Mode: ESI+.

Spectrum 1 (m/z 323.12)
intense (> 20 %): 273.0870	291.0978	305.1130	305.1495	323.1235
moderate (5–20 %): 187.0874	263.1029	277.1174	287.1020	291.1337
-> Formula: undetermined. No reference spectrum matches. tR 2.6 min.

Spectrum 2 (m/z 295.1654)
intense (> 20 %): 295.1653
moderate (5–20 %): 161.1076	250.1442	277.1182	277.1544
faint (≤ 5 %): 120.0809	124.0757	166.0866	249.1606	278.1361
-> Fragments with one fitting formula: 166.0866 C9H12NO2+, 161.1076 C10H13N2+, 124.0757 C7H10NO+, 120.0809 C8H10N+. Possible markers: 120.0809 (phenylalanine immonium). Formula: undetermined. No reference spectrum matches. tR 3.1 min.

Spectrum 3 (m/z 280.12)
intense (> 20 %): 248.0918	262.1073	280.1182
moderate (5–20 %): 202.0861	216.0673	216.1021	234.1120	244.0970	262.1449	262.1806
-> Probably not a sample metabolite as such: calcium adduct ion, CaC11H23NO3Na+. (p = 0.51). tR 2.9 min.

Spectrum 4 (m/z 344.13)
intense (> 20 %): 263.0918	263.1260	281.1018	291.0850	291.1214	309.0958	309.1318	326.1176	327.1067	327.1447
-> Probably not a sample metabolite as such: calcium adduct ion, CaC18H24O4+. (p = 0.65). tR 3.1 min.

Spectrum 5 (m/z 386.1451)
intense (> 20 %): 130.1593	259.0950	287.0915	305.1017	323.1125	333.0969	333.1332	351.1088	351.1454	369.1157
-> Fragments with one fitting formula: 130.1593 C8H20N+. Formula: undetermined. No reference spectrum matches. tR 2.9 min.

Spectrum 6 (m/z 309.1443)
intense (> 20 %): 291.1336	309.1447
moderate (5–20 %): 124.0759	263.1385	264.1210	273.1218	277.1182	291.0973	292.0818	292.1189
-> Fragments with one fitting formula: 124.0759 C7H10NO+. Formula: undetermined. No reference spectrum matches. tR 2.9 min.

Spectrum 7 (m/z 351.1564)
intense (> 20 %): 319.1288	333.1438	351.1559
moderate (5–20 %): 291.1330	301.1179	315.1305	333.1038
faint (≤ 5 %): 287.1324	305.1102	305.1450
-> Formula: undetermined. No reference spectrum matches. tR 3.0 min.

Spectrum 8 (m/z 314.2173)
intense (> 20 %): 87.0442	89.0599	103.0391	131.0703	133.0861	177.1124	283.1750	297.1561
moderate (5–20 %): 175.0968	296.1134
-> Fragments with one fitting formula: 103.0391 C4H7O3+, 89.0599 C4H9O2+, 87.0442 C4H7O2+. Possible markers: 89.0599 (polyethylene glycol unit). Formula: undetermined. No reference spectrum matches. tR 2.9 min.

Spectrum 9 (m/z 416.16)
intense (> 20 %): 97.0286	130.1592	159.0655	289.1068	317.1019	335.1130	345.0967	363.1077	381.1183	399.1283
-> Fragments with one fitting formula: 159.0655 C7H11O4+, 130.1592 C8H20N+, 97.0286 C5H5O2+. Formula: undetermined. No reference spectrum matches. tR 3.0 min.

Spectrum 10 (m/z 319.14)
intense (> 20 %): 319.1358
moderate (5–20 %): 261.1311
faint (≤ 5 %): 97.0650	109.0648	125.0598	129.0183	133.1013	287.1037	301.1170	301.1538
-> Fragments with one fitting formula: 133.1013 C10H13+, 129.0183 C5H5O4+, 125.0598 C7H9O2+, 109.0648 C7H9O+, 97.0650 C6H9O+. Formula: undetermined. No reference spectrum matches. tR 3.0 min.

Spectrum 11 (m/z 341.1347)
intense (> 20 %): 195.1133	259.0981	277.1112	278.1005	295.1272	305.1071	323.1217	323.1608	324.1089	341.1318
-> Formula: undetermined. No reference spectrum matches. tR 2.8 min.

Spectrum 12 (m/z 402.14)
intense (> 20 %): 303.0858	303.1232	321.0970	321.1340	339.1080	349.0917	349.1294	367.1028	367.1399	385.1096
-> Formula: undetermined. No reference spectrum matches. tR 2.8 min.

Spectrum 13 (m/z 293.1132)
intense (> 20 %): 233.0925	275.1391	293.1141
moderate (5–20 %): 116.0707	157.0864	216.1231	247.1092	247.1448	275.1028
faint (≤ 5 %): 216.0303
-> Fragments with one fitting formula: 157.0864 C8H13O3+, 116.0707 C5H10NO2+. Formula: undetermined. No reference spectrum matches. tR 2.7 min.

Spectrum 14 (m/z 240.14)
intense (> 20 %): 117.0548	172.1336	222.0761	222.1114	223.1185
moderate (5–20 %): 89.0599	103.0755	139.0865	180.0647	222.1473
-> Formula: undetermined. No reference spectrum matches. tR 2.9 min.

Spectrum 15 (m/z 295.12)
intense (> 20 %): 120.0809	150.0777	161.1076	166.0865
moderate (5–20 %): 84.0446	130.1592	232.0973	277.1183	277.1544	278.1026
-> Fragments with one fitting formula: 161.1076 C10H13N2+, 150.0777 C6H8N5+, 120.0809 C8H10N+, 84.0446 C4H6NO+. Possible markers: 120.0809 (phenylalanine immonium). Formula: undetermined. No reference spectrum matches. tR 3.0 min.

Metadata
Species named by the depositors: Coral reef
Setting: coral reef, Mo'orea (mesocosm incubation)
Material: seawater exudate (dissolved organic matter)
Study: IIN - Coral Reef Metabolites Moorea
Tags: GNPS, iin, coral reef, Moorea
MassIVE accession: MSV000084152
